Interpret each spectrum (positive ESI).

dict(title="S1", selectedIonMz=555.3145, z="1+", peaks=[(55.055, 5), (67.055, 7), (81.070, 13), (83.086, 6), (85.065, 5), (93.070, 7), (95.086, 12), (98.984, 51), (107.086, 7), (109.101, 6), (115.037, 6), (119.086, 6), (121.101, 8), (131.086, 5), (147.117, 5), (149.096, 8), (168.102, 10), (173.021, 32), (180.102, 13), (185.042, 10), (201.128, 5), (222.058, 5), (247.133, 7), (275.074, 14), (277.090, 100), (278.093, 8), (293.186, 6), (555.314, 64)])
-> Ion C27H48NaO10+, likely [M+Na]+ of C27H48O10; structure open. A better scan would help confirm this. Estimated probability 0.72. Eluted at 4.1 min.

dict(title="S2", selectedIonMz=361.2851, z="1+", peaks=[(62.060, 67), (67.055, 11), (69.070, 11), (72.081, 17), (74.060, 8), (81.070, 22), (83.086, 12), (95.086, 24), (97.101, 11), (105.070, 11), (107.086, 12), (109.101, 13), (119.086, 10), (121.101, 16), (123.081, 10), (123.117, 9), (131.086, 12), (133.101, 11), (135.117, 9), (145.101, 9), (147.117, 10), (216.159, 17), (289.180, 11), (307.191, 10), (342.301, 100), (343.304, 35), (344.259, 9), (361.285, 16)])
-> Assigned ions: 95.086 C7H11+, 81.070 C6H9+, 62.060 C2H8NO+. Best ion formula, uncertain: C22H37N2O2+. Estimated probability 0.65. Eluted at 4.0 min.
Possible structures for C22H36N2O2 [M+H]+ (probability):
  CC1CC2C3CCC(=O)C3(C)CCC2C2(C)CCC(=NOCCN)CC12 0.48
  none of these 0.52

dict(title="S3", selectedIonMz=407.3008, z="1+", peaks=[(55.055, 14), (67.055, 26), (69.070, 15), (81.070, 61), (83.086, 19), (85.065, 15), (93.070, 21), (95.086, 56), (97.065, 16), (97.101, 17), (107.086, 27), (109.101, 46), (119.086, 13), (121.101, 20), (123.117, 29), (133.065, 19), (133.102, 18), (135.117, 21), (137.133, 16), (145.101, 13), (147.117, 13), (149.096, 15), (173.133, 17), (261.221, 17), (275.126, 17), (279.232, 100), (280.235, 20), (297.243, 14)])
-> Ion C21H43O7+, likely [M+H]+ of C21H42O7; structure open. Estimated probability 0.74. Eluted at 3.9 min.

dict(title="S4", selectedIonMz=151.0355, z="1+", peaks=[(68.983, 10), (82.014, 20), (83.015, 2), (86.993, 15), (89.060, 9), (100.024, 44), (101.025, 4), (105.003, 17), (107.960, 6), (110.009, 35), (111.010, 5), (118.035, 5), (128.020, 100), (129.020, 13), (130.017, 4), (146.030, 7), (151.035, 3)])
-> Likely magnesium adduct ion: MgC5H7N2O2+. Estimated probability 0.79. Eluted at 4.0 min.

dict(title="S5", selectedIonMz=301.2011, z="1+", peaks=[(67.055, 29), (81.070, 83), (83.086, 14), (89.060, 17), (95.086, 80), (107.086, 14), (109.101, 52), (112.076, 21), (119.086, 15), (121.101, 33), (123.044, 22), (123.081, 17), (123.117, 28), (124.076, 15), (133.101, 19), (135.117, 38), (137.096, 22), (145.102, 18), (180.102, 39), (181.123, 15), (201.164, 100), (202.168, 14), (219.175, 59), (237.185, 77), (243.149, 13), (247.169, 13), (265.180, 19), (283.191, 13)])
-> Losses from the precursor: H2O to 283.191, 2 H2O to 265.180, 3 H2O to 247.169, CH2O2 + H2O to 237.185. Small ions: 137.096 C9H13O+, 135.117 C10H15+, 123.117 C9H15+, 121.101 C9H13+, 109.101 C8H13+, 95.086 C7H11+, 81.070 C6H9+, 67.055 C5H7+. Formula: undetermined. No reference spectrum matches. Eluted at 4.1 min.

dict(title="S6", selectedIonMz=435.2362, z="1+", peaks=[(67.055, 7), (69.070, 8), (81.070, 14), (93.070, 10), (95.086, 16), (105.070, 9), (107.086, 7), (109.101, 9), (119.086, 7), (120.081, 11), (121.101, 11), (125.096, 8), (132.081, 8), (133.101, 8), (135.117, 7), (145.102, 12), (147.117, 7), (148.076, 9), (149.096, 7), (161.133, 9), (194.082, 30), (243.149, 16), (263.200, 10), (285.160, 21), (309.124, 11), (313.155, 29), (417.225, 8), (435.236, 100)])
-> Losses from the precursor: H2O to 417.225. Small ions: 145.102 C11H13+, 121.101 C9H13+, 120.081 C8H10N+, 109.101 C8H13+, 105.070 C8H9+, 95.086 C7H11+, 93.070 C7H9+, 81.070 C6H9+. Often a marker: 120.081 (phenylalanine immonium); isomers are possible. Formula: undetermined. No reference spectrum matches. Eluted at 4.1 min.

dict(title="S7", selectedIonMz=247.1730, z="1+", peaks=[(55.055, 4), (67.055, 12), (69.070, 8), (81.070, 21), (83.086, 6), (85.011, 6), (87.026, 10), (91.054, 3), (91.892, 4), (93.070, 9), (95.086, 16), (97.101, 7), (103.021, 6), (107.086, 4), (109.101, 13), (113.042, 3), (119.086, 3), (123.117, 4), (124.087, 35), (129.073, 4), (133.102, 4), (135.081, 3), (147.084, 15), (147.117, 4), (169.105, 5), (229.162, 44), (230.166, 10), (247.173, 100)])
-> The ion at 124.087 would be the monomer if this is a proton-bound dimer. Losses from the precursor: H2O to 229.162. Small ions: 97.101 C7H13+, 83.086 C6H11+, 69.070 C5H9+, 55.055 C4H7+. Formula: undetermined. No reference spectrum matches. Eluted at 4.0 min.

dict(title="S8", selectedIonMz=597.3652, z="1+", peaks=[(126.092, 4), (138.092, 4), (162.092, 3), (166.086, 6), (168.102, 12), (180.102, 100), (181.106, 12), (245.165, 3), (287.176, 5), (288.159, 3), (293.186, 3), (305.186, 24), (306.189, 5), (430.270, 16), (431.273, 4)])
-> Fragments: 430.270 C24H36N3O4+, 305.186 C17H25N2O3+, 287.176 C17H23N2O2+, 180.102 C10H14NO2+, 168.102 C9H14NO2+, 166.086 C9H12NO2+. [M+H]+ of C33H48N4O6; best candidate, uncertain: Stercobilinogen, CCC1C(=O)NC(Cc2[nH]c(Cc3[nH]c(CC4NC(=O)C(C)C4CC)c(C)c3CCC(=O)O)c(CCC(=O)O)c2C)C1C. Likely class: Tetrapyrroles and derivatives. Estimated probability 0.60. Eluted at 3.9 min.
Possible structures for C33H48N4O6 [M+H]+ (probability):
  Stercobilinogen, CCC1C(=O)NC(Cc2[nH]c(Cc3[nH]c(CC4NC(=O)C(C)C4CC)c(C)c3CCC(=O)O)c(CCC(=O)O)c2C)C1C 0.60
  none of these 0.40

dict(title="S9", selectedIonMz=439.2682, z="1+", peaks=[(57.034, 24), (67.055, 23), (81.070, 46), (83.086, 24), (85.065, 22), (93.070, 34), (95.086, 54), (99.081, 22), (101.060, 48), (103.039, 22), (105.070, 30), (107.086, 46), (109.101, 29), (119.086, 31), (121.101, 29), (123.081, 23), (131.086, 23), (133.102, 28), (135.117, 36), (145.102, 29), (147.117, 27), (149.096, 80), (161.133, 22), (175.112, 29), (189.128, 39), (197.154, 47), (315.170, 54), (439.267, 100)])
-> Small ions: 149.096 C10H13O+, 135.117 C10H15+, 119.086 C9H11+, 107.086 C8H11+, 101.060 C5H9O2+, 95.086 C7H11+, 93.070 C7H9+, 81.070 C6H9+. Formula: undetermined. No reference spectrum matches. Eluted at 4.0 min.

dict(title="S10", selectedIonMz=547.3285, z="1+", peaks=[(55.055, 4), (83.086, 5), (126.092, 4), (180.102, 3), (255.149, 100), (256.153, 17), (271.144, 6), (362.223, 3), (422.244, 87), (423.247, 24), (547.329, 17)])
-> Peaks explained: 422.244 C25H32N3O3+, 271.144 C16H19N2O2+, 255.149 C16H19N2O+, 83.086 C6H11+. Ion C32H43N4O4+, likely [M+H]+ of C32H42N4O4; structure open. Likely class: Tetrapyrroles and derivatives. Estimated probability 0.79. Eluted at 4.1 min.

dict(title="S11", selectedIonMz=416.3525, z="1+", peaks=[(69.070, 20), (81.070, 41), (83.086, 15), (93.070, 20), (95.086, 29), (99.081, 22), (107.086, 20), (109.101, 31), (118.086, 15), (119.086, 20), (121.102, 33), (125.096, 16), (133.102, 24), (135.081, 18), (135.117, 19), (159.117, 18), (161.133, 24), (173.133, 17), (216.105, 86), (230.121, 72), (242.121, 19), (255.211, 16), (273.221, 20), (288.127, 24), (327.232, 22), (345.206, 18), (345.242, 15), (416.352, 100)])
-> Ion formula C27H46NO2+; adduct and structure open. Estimated probability 1.00. Eluted at 4.1 min.

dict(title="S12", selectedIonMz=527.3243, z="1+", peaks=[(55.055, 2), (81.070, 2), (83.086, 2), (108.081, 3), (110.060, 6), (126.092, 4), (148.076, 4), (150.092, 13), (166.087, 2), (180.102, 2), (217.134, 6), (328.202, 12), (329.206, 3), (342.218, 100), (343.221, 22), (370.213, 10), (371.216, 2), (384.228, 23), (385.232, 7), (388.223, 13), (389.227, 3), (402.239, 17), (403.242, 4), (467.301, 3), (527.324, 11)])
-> Small ions: 150.092 C9H12NO+, 110.060 C6H8NO+. Formula: undetermined. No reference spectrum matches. Eluted at 4.1 min.

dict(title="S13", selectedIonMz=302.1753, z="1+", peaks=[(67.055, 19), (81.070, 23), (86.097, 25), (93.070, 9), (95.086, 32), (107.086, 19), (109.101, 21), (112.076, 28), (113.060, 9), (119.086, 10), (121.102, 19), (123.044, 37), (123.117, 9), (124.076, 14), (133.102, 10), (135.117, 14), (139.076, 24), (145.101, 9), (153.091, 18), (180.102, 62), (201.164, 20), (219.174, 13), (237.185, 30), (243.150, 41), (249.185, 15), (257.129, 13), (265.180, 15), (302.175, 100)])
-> Ion C18H24NO3+, likely [M+H]+ of C18H23NO3; structure open. A better scan would help confirm this. Estimated probability 0.78. Eluted at 4.0 min.
Possible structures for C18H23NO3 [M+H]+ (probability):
  O=C(C=CC=CCCc1ccc(O)c(O)c1)N1CCCCC1 (in silico) 0.15
  none of these 0.85

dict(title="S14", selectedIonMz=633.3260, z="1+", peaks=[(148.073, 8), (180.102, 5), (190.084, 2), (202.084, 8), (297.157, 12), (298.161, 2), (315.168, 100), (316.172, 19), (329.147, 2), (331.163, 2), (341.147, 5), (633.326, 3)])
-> Ion C33H46N4NaO7+, likely [M+Na]+ of C33H46N4O7; structure open. Likely class: Tetrapyrroles and derivatives. Another ion of the same compound would help confirm this. Estimated probability 0.78. Eluted at 3.9 min.

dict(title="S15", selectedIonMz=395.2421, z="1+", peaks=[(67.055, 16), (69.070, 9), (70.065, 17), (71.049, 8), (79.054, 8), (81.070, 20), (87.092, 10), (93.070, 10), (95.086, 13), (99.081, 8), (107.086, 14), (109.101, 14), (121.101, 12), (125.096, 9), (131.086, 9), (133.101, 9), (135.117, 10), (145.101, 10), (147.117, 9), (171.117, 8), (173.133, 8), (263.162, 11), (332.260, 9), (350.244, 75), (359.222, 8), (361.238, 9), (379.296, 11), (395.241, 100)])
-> Losses from the precursor: 2 H2O to 359.222. Small ions: 121.101 C9H13+, 109.101 C8H13+, 107.086 C8H11+, 95.086 C7H11+, 93.070 C7H9+, 81.070 C6H9+, 70.065 C4H8N+, 67.055 C5H7+. Often a marker: 70.065 (proline immonium); isomers are possible. Formula: undetermined. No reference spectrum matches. Eluted at 4.0 min.

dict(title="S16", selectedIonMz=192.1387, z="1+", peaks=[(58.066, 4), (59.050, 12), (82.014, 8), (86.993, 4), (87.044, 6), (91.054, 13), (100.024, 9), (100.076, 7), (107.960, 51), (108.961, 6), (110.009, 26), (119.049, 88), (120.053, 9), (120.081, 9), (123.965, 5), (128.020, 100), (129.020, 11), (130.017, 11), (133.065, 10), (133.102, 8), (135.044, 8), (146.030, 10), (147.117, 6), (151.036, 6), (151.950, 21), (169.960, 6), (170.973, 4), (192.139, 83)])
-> Assigned ions: 119.049 C8H7O+, 91.054 C7H7+. Ion formula C12H18NO+; adduct and structure open. Much of the strong signal is not assigned to this ion. Eluted at 4.0 min.

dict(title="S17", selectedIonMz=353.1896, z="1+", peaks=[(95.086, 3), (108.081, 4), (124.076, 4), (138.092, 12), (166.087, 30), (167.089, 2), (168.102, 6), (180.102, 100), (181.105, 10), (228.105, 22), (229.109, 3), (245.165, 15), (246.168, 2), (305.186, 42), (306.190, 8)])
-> Losses from the precursor: CH4S to 305.186. Tentative formulas, best first: C18H29N2O3S+ (score 0.59, explains 95%). If right, neutral C18H28N2O3S, [M+H]+. Under C18H29N2O3S+: fragment formulas: 305.186 C17H25N2O3+, 245.165 C15H21N2O+, 228.105 C11H18NO2S+, 180.102 C10H14NO2+, 166.087 C9H12NO2+, 138.092 C8H12NO+. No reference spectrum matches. Eluted at 3.9 min.

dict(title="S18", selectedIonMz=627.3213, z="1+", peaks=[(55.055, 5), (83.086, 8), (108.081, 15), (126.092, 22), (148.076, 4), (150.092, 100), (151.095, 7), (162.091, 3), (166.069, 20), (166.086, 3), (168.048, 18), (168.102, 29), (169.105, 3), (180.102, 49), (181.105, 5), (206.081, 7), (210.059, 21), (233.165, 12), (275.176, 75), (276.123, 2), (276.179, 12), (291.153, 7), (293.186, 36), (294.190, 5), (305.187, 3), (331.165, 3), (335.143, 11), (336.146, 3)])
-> Peaks explained: 293.186 C16H25N2O3+, 275.176 C16H23N2O2+, 180.102 C10H14NO2+, 150.092 C9H12NO+. Best ion formula, uncertain: C33H47N4O6S+. Estimated probability 0.81. Eluted at 4.0 min.

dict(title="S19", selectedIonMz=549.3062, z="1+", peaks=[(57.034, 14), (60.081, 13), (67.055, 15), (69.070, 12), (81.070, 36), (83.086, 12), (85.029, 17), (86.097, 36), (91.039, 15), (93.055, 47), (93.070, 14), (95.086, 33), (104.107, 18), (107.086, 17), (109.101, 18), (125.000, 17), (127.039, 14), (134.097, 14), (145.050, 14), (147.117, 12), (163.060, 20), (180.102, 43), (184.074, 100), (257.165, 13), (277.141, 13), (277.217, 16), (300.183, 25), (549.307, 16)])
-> Small ions: 163.060 C6H11O5+, 109.101 C8H13+, 107.086 C8H11+, 104.107 C5H14NO+, 95.086 C7H11+, 93.055 C3H9O3+, 86.097 C5H12N+, 81.070 C6H9+. Often a marker: 163.060 (hexose oxonium), 104.107 (choline); isomers are possible. Formula: undetermined. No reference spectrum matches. Eluted at 4.1 min.

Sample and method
Organism or sample type: Homo sapiens
MS platform: Q Exactive
Study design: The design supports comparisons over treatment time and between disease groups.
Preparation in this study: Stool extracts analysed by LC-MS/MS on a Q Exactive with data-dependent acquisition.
Clinical group: ulcerative colitis
Material: feces
Time: week 14
Project: Untargeted Metabolomics Samples UCSD
MassIVE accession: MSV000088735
